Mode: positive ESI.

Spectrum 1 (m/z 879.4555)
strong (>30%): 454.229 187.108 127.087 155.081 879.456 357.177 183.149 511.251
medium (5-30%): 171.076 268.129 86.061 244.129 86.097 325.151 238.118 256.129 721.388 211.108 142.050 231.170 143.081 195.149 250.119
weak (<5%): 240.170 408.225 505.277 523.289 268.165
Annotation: Best ion formula, uncertain: C39H63N10O13+. RT = 155 s.
Peaks: 879.456 C39H63N10O13+ precursor; 268.165 C13H22N3O3+; 268.129 C12H18N3O4+; 256.129 C11H18N3O4+; 250.119 C12H16N3O3+; 244.129 C10H18N3O4+; 240.170 C12H22N3O2+; 238.118 C11H16N3O3+; 231.170 C11H23N2O3+; 211.108 C10H15N2O3+; 195.149 C11H19N2O+; 187.108 C8H15N2O3+; 183.149 C10H19N2O+; 171.076 C7H11N2O3+; 155.081 C7H11N2O2+; 143.081 C6H11N2O2+; 142.050 C6H8NO3+; 127.087 C6H11N2O+; 86.097 C5H12N+; 86.061 C4H8NO+

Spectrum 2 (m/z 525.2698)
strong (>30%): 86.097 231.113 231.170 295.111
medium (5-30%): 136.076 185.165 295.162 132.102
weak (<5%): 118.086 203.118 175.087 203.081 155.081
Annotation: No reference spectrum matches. No confident formula. By mass alone: 136.076 C8H10NO+, 132.102 C6H14NO2+, 86.097 C5H12N+. Often a marker: 136.076 (tyrosine immonium); isomers are possible. RT = 155 s

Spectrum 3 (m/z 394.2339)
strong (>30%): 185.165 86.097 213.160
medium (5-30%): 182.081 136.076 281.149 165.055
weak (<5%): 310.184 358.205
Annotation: [M+H]+ of C20H31N3O5; a weak lead is Leu-Val-Tyr, CC(C)CC(N)C(=O)NC(C(=O)NC(Cc1ccc(O)cc1)C(=O)O)C(C)C or something close to it. Class: Polypeptides. RT = 156 s.
Peaks: 281.149 C14H21N2O4+ loss of C6H11NO; 213.160 C11H21N2O2+ loss of C9H11NO3; 185.165 C10H21N2O+; 182.081 C9H12NO3+; 165.055 C9H9O3+; 136.076 C8H10NO+; 86.097 C5H12N+
Structure candidates for C20H31N3O5 [M+H]+, most likely first: 0.41 Leu-Val-Tyr, CC(C)CC(N)C(=O)NC(C(=O)NC(Cc1ccc(O)cc1)C(=O)O)C(C)C; 0.12 Ile-Val-Tyr, CCC(C)C(N)C(=O)NC(C(=O)NC(Cc1ccc(O)cc1)C(=O)O)C(C)C; 0.47 not listed

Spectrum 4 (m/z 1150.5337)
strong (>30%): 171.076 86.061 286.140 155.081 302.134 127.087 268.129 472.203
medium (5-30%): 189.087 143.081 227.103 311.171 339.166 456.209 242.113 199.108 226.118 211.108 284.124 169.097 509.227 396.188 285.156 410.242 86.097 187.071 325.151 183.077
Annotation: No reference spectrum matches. No confident formula. By mass alone: 171.076 C7H11N2O3+, 169.097 C8H13N2O2+, 155.081 C7H11N2O2+, 143.081 C6H11N2O2+, 127.087 C6H11N2O+, 86.097 C5H12N+, 86.061 C4H8NO+. RT = 157 s

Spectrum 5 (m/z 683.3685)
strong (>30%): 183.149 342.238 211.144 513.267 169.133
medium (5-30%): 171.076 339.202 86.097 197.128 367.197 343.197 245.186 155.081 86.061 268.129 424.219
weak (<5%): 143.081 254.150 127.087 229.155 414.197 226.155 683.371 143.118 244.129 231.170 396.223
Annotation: Best ion formula, uncertain: C30H51N8O10+. This scan alone may not settle the call. RT = 157 s.
Peaks: 683.371 C30H51N8O10+ precursor; 513.267 C22H37N6O8+ loss of C8H14N2O2; 342.238 C17H32N3O4+; 268.129 C12H18N3O4+; 254.150 C12H20N3O3+; 245.186 C12H25N2O3+; 229.155 C11H21N2O3+; 211.144 C11H19N2O2+; 197.128 C10H17N2O2+; 183.149 C10H19N2O+; 171.076 C7H11N2O3+; 169.133 C9H17N2O+; 155.081 C7H11N2O2+; 143.081 C6H11N2O2+; 127.087 C6H11N2O+; 86.097 C5H12N+; 86.061 C4H8NO+
Structure candidates for C30H50N8O10 [M+H]+, most likely first: 0.11 CC(C)C(N)C(=O)NCC(=O)N1CCCC1C(=O)NC(C(=O)NCC(=O)N1CCCC1C(=O)NC(C(=O)NCC(=O)O)C(C)C)C(C)O (in silico); 0.89 not listed

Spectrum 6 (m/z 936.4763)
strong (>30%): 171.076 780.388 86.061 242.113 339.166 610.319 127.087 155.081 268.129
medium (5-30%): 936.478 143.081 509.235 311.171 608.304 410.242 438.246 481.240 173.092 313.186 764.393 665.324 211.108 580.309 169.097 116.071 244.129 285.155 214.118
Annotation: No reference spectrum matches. No confident formula. By mass alone: 173.092 C7H13N2O3+, 171.076 C7H11N2O3+, 169.097 C8H13N2O2+, 143.081 C6H11N2O2+, 127.087 C6H11N2O+, 116.071 C5H10NO2+, 86.061 C4H8NO+. RT = 157 s

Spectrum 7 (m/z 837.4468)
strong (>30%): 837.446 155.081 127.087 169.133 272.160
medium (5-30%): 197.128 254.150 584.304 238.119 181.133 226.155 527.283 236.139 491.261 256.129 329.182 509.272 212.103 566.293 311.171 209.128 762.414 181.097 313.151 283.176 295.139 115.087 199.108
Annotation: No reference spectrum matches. No confident formula. By mass alone: 127.087 C6H11N2O+, 115.087 C5H11N2O+. RT = 158 s

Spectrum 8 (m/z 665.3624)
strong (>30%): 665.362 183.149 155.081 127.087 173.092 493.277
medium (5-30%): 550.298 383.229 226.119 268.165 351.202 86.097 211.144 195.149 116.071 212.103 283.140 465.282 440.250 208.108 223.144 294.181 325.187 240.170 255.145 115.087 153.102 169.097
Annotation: Ion C30H49N8O9+, likely [M+H]+ of C30H48N8O9; structure open. RT = 158 s.
Peaks: 665.362 C30H49N8O9+ precursor; 550.298 C25H40N7O7+ loss of C5H9NO2; 493.277 C23H37N6O6+ loss of C7H12N2O3; 440.250 C20H34N5O6+; 294.181 C15H24N3O3+; 268.165 C13H22N3O3+; 240.170 C12H22N3O2+; 226.119 C10H16N3O3+; 223.144 C12H19N2O2+; 212.103 C9H14N3O3+; 211.144 C11H19N2O2+; 208.108 C10H14N3O2+; 195.149 C11H19N2O+; 183.149 C10H19N2O+; 173.092 C7H13N2O3+; 169.097 C8H13N2O2+; 155.081 C7H11N2O2+; 153.102 C8H13N2O+; 127.087 C6H11N2O+; 116.071 C5H10NO2+; 115.087 C5H11N2O+; 86.097 C5H12N+

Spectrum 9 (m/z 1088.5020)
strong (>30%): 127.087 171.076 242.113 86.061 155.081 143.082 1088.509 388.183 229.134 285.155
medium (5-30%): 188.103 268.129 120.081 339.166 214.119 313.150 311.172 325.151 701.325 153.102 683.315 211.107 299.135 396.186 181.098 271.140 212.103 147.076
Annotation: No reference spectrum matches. No confident formula. By mass alone: 171.076 C7H11N2O3+, 155.081 C7H11N2O2+, 153.102 C8H13N2O+, 147.076 C5H11N2O3+, 143.082 C6H11N2O2+, 127.087 C6H11N2O+, 120.081 C8H10N+, 86.061 C4H8NO+. Often a marker: 120.081 (phenylalanine immonium); isomers are possible. RT = 158 s

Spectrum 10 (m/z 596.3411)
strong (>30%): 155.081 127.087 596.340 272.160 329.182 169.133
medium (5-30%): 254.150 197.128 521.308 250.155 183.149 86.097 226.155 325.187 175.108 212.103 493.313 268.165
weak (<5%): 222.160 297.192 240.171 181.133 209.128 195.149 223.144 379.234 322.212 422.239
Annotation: Ion C27H46N7O8+, likely [M+H]+ of C27H45N7O8; structure open. RT = 159 s.
Peaks: 596.340 C27H46N7O8+ precursor; 521.308 C25H41N6O6+ loss of C2H5NO2; 493.313 C24H41N6O5+ loss of C3H5NO3; 329.182 C14H25N4O5+; 272.160 C12H22N3O4+; 268.165 C13H22N3O3+; 254.150 C12H20N3O3+; 250.155 C13H20N3O2+; 226.155 C11H20N3O2+; 222.160 C12H20N3O+; 212.103 C9H14N3O3+; 197.128 C10H17N2O2+; 183.149 C10H19N2O+; 175.108 C7H15N2O3+; 169.133 C9H17N2O+; 155.081 C7H11N2O2+; 127.087 C6H11N2O+; 86.097 C5H12N+

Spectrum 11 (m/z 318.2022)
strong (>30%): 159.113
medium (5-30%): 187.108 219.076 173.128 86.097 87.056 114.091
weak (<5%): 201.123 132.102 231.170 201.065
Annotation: Ion C14H28N3O5+, likely [M+H]+ of C14H27N3O5; structure open. Class: Carboxylic acids and derivatives. RT = 160 s.
Peaks: 201.123 C9H17N2O3+ loss of C5H11NO2; 187.108 C8H15N2O3+ loss of C6H13NO2; 173.128 C8H17N2O2+ loss of C6H11NO3; 159.113 C7H15N2O2+ loss of C7H13NO3; 132.102 C6H14NO2+ loss of C8H14N2O3; 114.091 C6H12NO+; 87.056 C3H7N2O+; 86.097 C5H12N+
Structure candidates for C14H27N3O5 [M+H]+, most likely first: 0.25 Ser-Val-Leu, CC(C)CC(NC(=O)C(NC(=O)C(N)CO)C(C)C)C(=O)O; 0.12 Ser-Val-Ile, CCC(C)C(NC(=O)C(NC(=O)C(N)CO)C(C)C)C(=O)O; 0.63 not listed

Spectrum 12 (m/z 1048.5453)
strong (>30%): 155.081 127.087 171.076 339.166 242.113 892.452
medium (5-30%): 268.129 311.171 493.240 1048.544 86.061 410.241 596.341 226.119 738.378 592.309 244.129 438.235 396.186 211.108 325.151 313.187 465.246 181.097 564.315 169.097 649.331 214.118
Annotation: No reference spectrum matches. No confident formula. By mass alone: 171.076 C7H11N2O3+, 169.097 C8H13N2O2+, 155.081 C7H11N2O2+, 127.087 C6H11N2O+, 86.061 C4H8NO+. RT = 160 s

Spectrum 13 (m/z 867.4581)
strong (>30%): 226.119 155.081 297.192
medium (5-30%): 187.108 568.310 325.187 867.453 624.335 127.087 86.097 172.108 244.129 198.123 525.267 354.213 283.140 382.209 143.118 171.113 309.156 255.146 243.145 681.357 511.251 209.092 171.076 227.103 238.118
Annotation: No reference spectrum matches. No confident formula. By mass alone: 172.108 C7H14N3O2+, 171.076 C7H11N2O3+, 155.081 C7H11N2O2+, 143.118 C7H15N2O+, 127.087 C6H11N2O+, 86.097 C5H12N+. Often a marker: 86.097 (leucine or isoleucine immonium); isomers are possible. RT = 161 s

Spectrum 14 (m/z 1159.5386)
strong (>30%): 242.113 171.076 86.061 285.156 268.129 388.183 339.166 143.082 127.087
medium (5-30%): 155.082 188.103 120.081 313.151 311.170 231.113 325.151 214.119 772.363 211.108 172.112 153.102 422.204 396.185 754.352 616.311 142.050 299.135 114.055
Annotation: Best ion formula, uncertain: C50H75N14O18+. RT = 161 s.
Peaks: 268.129 C12H18N3O4+; 242.113 C10H16N3O4+; 231.113 C13H15N2O2+; 214.119 C9H16N3O3+; 211.108 C10H15N2O3+; 188.103 C7H14N3O3+; 172.112 C12H14N+; 171.076 C7H11N2O3+; 155.082 C7H11N2O2+; 153.102 C8H13N2O+; 143.082 C6H11N2O2+; 142.050 C6H8NO3+; 127.087 C6H11N2O+; 120.081 C8H10N+; 114.055 C5H8NO2+; 86.061 C4H8NO+

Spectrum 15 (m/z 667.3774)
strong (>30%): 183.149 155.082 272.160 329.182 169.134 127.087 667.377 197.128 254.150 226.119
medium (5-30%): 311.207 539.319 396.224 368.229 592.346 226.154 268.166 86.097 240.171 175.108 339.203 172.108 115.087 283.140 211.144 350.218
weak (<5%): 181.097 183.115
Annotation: Ion C30H51N8O9+, likely [M+H]+ of C30H50N8O9; structure open. Class: Polypeptides. RT = 162 s.
Peaks: 667.377 C30H51N8O9+ precursor; 592.346 C28H46N7O7+ loss of C2H5NO2; 272.160 C12H22N3O4+; 268.166 C13H22N3O3+; 254.150 C12H20N3O3+; 240.171 C12H22N3O2+; 226.119 C10H16N3O3+; 211.144 C11H19N2O2+; 197.128 C10H17N2O2+; 183.149 C10H19N2O+; 181.097 C9H13N2O2+; 175.108 C7H15N2O3+; 172.108 C7H14N3O2+; 169.134 C9H17N2O+; 155.082 C7H11N2O2+; 127.087 C6H11N2O+; 115.087 C5H11N2O+; 86.097 C5H12N+

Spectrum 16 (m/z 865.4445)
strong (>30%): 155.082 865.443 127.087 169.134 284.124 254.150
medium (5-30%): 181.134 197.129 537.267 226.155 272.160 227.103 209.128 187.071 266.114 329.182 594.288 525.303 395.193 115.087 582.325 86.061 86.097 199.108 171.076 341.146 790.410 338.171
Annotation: Best ion formula, uncertain: C38H61N10O13+. RT = 162 s.
Peaks: 865.443 C38H61N10O13+ precursor; 790.410 C36H56N9O11+ loss of C2H5NO2; 284.124 C12H18N3O5+; 272.160 C12H22N3O4+; 254.150 C12H20N3O3+; 227.103 C10H15N2O4+; 226.155 C11H20N3O2+; 209.128 C11H17N2O2+; 199.108 C9H15N2O3+; 197.129 C10H17N2O2+; 187.071 C7H11N2O4+; 181.134 C10H17N2O+; 171.076 C7H11N2O3+; 169.134 C9H17N2O+; 155.082 C7H11N2O2+; 127.087 C6H11N2O+; 115.087 C5H11N2O+; 86.097 C5H12N+; 86.061 C4H8NO+

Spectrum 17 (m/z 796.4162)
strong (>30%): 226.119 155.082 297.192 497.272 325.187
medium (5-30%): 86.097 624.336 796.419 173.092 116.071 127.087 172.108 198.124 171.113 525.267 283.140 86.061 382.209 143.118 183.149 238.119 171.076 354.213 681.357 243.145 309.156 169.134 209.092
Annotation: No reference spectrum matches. No confident formula. By mass alone: 173.092 C7H13N2O3+, 172.108 C7H14N3O2+, 171.076 C7H11N2O3+, 169.134 C9H17N2O+, 155.082 C7H11N2O2+, 143.118 C7H15N2O+, 127.087 C6H11N2O+, 116.071 C5H10NO2+, 86.097 C5H12N+, 86.061 C4H8NO+. Often a marker: 86.097 (leucine or isoleucine immonium); isomers are possible. RT = 162 s

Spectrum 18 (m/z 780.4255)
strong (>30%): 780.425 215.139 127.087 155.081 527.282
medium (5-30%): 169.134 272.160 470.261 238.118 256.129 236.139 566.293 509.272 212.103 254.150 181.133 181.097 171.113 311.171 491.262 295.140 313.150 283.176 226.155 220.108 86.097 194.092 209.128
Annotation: Ion C35H58N9O11+, likely [M+H]+ of C35H57N9O11; structure open. RT = 162 s.
Peaks: 780.425 C35H58N9O11+ precursor; 566.293 C25H40N7O8+; 527.282 C23H39N6O8+; 272.160 C12H22N3O4+; 256.129 C11H18N3O4+; 254.150 C12H20N3O3+; 238.118 C11H16N3O3+; 236.139 C12H18N3O2+; 226.155 C11H20N3O2+; 220.108 C11H14N3O2+; 215.139 C10H19N2O3+; 212.103 C9H14N3O3+; 209.128 C11H17N2O2+; 194.092 C9H12N3O2+; 181.133 C10H17N2O+; 181.097 C9H13N2O2+; 171.113 C8H15N2O2+; 169.134 C9H17N2O+; 155.081 C7H11N2O2+; 127.087 C6H11N2O+; 86.097 C5H12N+
Structure candidates for C35H57N9O11 [M+H]+, most likely first: 0.21 CC(C)C(NC(=O)C1CCCN1C(=O)CNC(=O)C(NC(=O)C1CCCN1C(=O)CNC(=O)C(NC(=O)C1CCCN1C(=O)CN)C(C)C)C(C)O)C(=O)O (in silico); 0.79 not listed

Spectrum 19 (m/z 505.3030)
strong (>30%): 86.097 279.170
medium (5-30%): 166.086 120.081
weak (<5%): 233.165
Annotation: Ion C26H41N4O6+, likely [M+H]+ of C26H40N4O6; structure open. RT = 163 s.
Peaks: 279.170 C15H23N2O3+; 166.086 C9H12NO2+; 120.081 C8H10N+; 86.097 C5H12N+

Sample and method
Acquired on: Q Exactive
Run type: medium control
Extract: PPL SPE, not acidified
Medium: iron-free medium
Title: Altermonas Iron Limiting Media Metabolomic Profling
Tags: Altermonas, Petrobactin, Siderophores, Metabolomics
